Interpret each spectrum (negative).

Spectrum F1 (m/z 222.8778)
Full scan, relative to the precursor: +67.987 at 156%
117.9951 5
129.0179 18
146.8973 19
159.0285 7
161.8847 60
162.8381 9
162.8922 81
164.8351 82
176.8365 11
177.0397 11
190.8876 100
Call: Reads as inorganic or metal-containing ion. Estimated probability 0.80. It comes off at 1823 s. Energy setting: 21.5.

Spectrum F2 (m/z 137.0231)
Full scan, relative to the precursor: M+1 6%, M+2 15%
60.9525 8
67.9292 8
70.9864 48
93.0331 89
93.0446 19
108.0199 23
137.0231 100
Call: Reads as inorganic or metal-containing ion. This scan alone may not settle the call. Estimated probability 0.78. It comes off at 1823 s. Energy setting: 21.5.

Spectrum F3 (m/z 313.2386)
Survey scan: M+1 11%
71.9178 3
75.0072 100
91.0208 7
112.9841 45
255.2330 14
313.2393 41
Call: Likely formula C18H34O4 ([M-H]-, ion C18H33O4-). Some main peaks are unassigned, so the spectrum may be mixed. It comes off at 1823 s. Energy setting: 21.5.

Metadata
Organism: Solanum lycopersicum
Instrument: Thermo Q Exactive Plus Orbitrap
Preparation in this study: Roots ground in liquid nitrogen, extracted with isopropanol/chloroform/water plus EquiSPLASH standard; C30 reversed-phase UHPLC, Q Exactive Plus, data-dependent MS/MS, positive and negative mode.
Treatment: hypoxia (48 h waterlogging)
Strain: Moneymaker
Material: roots
Method: C30 reversed phase, negative mode
Extract: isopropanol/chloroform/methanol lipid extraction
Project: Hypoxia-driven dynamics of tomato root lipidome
